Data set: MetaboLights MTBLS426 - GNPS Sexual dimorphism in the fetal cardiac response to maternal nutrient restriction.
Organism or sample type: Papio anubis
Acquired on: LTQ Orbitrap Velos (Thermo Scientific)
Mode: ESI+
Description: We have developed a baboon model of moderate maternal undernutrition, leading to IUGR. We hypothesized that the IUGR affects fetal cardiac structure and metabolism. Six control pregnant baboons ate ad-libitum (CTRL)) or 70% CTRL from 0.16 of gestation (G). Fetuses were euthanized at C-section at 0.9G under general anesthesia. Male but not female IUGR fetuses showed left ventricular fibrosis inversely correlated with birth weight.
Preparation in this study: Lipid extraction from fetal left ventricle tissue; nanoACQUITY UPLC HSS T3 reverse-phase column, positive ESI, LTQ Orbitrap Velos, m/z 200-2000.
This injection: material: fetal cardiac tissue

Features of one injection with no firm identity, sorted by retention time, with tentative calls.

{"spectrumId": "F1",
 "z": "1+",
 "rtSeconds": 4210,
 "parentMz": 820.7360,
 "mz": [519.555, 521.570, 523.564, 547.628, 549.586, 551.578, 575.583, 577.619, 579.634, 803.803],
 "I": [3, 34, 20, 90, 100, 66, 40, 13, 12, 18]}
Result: Best ion formula, uncertain: C51H98NO6+.

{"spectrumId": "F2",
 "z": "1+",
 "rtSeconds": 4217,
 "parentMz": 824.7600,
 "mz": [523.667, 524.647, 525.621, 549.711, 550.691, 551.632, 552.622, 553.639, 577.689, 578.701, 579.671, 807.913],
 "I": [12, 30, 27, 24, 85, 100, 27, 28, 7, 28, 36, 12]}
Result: Best ion formula, uncertain: C51H100NO6+. The selected precursor is its M+2 isotope peak.

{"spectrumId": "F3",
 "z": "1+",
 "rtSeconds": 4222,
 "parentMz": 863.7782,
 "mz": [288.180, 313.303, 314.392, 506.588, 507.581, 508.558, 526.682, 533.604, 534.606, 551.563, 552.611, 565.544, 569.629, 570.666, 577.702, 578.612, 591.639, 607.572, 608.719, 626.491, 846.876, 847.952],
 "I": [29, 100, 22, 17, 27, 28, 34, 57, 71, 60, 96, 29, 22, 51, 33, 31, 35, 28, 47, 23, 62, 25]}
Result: Best ion formula, uncertain: C53H103N2O6+. This ion alone may not settle the call.

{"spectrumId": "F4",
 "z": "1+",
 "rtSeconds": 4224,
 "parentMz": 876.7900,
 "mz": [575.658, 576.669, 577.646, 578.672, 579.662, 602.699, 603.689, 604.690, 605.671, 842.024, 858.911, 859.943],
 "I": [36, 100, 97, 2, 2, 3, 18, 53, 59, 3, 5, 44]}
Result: Best ion formula, uncertain: C55H104NO6+. The selected precursor is its M+2 isotope peak.

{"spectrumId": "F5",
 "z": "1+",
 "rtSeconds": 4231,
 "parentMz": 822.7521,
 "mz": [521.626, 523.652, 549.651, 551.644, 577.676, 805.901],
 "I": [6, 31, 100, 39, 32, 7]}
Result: Best ion formula, uncertain: C51H100NO6+.

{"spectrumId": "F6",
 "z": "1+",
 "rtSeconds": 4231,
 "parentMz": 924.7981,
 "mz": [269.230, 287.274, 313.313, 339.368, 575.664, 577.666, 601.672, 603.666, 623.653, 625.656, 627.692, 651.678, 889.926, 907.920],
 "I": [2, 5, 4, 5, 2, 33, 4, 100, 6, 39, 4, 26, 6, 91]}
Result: Best ion formula, uncertain: C59H106NO6+. Estimated probability 0.85.
Annotated peaks: 287.274 C21H35+ | 577.666 C41H85+ | 651.678 C47H87+

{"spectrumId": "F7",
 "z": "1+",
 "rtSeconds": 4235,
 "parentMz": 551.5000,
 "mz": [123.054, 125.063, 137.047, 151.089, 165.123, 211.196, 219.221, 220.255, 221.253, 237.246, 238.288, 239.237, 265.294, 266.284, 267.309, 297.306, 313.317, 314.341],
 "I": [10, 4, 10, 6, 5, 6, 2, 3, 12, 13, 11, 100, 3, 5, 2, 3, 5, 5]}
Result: Composition C35H67O4+; not identified further. A better scan would help confirm this. Estimated probability 0.98.
Annotated peaks: 239.237 C16H31O+

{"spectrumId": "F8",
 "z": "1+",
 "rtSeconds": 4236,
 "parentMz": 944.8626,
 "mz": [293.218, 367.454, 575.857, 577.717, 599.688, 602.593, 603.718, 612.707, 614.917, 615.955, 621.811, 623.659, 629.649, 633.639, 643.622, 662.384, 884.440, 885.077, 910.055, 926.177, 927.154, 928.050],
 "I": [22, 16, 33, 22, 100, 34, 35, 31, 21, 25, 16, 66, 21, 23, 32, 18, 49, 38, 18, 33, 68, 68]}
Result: Best ion formula, uncertain: C60H114NO6+.

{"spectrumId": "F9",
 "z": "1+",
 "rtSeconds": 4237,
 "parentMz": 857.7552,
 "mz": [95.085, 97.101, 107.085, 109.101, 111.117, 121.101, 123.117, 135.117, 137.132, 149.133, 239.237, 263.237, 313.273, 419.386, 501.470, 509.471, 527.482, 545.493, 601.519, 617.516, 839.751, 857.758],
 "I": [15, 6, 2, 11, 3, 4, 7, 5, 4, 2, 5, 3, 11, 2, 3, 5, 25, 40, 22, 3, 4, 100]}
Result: Ion C55H101O6+, likely [M+H]+ of C55H100O6; structure open. Estimated probability 0.76.
Annotated peaks: 95.085 C7H11+ | 97.101 C7H13+ | 107.085 C8H11+ | 109.101 C8H13+ | 111.117 C8H15+ | 121.101 C9H13+ | 123.117 C9H15+ | 135.117 C10H15+ | 137.132 C10H17+ | 149.133 C11H17+ | 239.237 C16H31O+ | 263.237 C18H31O+ | 313.273 C19H37O3+ | 419.386 C28H51O2+ | 509.471 C36H61O+ | 527.482 C36H63O2+ | 545.493 C36H65O3+ | 601.519 C39H69O4+ | 617.516 C39H69O5+ | 839.751 C55H99O5+ | 857.758 C55H101O6+ (precursor)

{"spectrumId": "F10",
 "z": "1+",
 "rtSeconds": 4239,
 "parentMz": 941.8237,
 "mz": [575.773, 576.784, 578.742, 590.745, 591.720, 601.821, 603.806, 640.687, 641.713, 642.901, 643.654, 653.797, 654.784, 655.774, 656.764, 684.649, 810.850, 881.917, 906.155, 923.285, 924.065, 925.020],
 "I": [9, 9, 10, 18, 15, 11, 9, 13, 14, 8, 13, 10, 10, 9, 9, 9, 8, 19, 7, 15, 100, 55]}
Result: Best ion formula, uncertain: C59H109N2O6+. This ion alone may not settle the call. Some main peaks are unassigned, so the spectrum may be mixed.

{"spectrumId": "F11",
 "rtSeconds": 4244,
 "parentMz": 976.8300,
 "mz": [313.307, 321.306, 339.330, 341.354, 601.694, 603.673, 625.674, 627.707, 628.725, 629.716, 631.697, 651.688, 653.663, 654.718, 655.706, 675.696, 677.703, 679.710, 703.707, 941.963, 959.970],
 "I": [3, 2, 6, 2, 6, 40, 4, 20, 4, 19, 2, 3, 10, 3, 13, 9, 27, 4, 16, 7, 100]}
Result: Best ion formula, uncertain: C63H110NO6+. A better scan would help confirm this.

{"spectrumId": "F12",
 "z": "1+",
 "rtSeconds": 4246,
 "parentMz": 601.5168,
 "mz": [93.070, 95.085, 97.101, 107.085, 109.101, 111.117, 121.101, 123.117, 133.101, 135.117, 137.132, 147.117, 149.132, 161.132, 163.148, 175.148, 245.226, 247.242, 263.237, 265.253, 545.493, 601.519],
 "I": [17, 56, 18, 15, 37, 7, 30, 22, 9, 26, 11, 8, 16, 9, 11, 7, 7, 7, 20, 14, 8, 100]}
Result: Ion C39H69O4+, likely [M+H-H2O]+ of C39H70O5; structure open. Estimated probability 0.85.
Annotated peaks: 93.070 C7H9+ | 95.085 C7H11+ | 97.101 C7H13+ | 107.085 C8H11+ | 109.101 C8H13+ | 111.117 C8H15+ | 121.101 C9H13+ | 123.117 C9H15+ | 133.101 C10H13+ | 135.117 C10H15+ | 137.132 C10H17+ | 147.117 C11H15+ | 149.132 C11H17+ | 161.132 C12H17+ | 163.148 C12H19+ | 175.148 C13H19+ | 245.226 C18H29+ | 247.242 C18H31+ | 263.237 C18H31O+ | 265.253 C18H33O+ | 545.493 C36H65O3+ | 601.519 C39H69O4+ (precursor)

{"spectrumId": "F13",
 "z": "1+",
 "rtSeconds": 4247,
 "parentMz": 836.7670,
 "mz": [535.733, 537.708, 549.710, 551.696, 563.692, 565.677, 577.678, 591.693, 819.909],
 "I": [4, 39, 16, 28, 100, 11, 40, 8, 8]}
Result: Composition C52H102NO6+; not identified further. A better scan would help confirm this.

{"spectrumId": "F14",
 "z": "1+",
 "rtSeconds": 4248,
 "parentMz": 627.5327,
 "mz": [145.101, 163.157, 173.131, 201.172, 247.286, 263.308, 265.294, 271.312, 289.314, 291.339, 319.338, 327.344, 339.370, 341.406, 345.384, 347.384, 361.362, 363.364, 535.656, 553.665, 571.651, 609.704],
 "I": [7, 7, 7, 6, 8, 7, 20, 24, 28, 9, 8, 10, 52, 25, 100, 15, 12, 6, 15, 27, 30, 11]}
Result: Composition C41H71O4+; not identified further. A better scan would help confirm this. Some main peaks are unassigned, so the spectrum may be mixed.

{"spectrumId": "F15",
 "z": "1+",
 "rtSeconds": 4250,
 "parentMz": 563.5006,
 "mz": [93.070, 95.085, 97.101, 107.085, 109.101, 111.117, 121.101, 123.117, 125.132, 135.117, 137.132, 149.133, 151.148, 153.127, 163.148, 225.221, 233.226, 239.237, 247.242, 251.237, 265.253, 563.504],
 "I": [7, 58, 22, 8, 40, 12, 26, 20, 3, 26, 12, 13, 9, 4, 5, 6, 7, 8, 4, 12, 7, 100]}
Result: Best ion formula, uncertain: C36H67O4+.
Annotated peaks: 93.070 C7H9+ | 95.085 C7H11+ | 97.101 C7H13+ | 107.085 C8H11+ | 109.101 C8H13+ | 111.117 C8H15+ | 121.101 C9H13+ | 123.117 C9H15+ | 125.132 C9H17+ | 135.117 C10H15+ | 137.132 C10H17+ | 149.133 C11H17+ | 151.148 C11H19+ | 153.127 C10H17O+ | 163.148 C12H19+ | 225.221 C15H29O+ | 233.226 C17H29+ | 239.237 C16H31O+ | 247.242 C18H31+ | 251.237 C17H31O+ | 265.253 C18H33O+ | 563.504 C36H67O4+ (precursor)
